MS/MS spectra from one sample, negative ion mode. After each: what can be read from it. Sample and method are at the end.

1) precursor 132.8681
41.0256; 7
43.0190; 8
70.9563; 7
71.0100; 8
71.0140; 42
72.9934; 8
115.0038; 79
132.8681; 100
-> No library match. No formula scored well. The spectrum may be mixed. Eluted at 18.0 min. CE 77.

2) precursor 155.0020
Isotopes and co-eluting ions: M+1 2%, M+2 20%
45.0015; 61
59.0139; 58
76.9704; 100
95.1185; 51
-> Best ion formula, uncertain: C3H7O5S-. Eluted at 18.0 min. CE 77.
Peaks:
  59.0139 C2H3O2- (loss of CH4O3S)
  76.9704 CHO2S- (loss of C2H6O3)

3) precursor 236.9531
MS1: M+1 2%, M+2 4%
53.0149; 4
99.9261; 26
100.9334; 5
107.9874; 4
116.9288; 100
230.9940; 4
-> Likely inorganic or metal-containing ion. This scan alone may not settle the call. Eluted at 18.0 min. CE 77.

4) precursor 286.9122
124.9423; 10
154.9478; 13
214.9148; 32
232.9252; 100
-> Likely inorganic or metal-containing ion. This scan alone may not settle the call. Eluted at 18.0 min. CE 77.

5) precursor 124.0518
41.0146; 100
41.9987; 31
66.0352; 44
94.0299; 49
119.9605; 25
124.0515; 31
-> C5H6N3O-; most likely C5H7N3O as [M-H]-. No structure assigned. The spectrum may be mixed. Eluted at 18.0 min. CE 77.
Peaks:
  41.9987 CNO- (loss of C4H6N2)
  66.0352 C4H4N- (loss of CH2N2O)
  124.0515 C5H6N3O- precursor

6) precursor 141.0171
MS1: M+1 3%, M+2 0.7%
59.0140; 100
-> Best ion formula, uncertain: C4H6NaO4-. This ion alone may not settle the call. Eluted at 18.0 min. CE 77.
Peaks:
  59.0140 C2H3O2- (loss of C2H3NaO2)

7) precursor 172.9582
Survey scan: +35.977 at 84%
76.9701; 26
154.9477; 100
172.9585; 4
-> Best ion formula, uncertain: C2H5O5S2-. This scan alone may not settle the call. Eluted at 18.0 min. CE 77.
Peaks:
  76.9701 CHO2S- (loss of CH4O3S)
  154.9477 C2H3O4S2- (loss of H2O)
  172.9585 C2H5O5S2- precursor

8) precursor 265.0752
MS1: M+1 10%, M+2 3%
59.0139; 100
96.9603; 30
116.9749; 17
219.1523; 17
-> Best ion formula, uncertain: C10H17O6S-. Eluted at 18.0 min. CE 77.
Peaks:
  59.0139 C2H3O2-
  96.9603 HO4S-

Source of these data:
Sample origin: Escherichia coli
MS platform: Thermo Orbitrap Exploris 240
Strain: clinical isolate
Time: 2 h
Material: bacterial cell pellet
Dose: 4x MIC
Data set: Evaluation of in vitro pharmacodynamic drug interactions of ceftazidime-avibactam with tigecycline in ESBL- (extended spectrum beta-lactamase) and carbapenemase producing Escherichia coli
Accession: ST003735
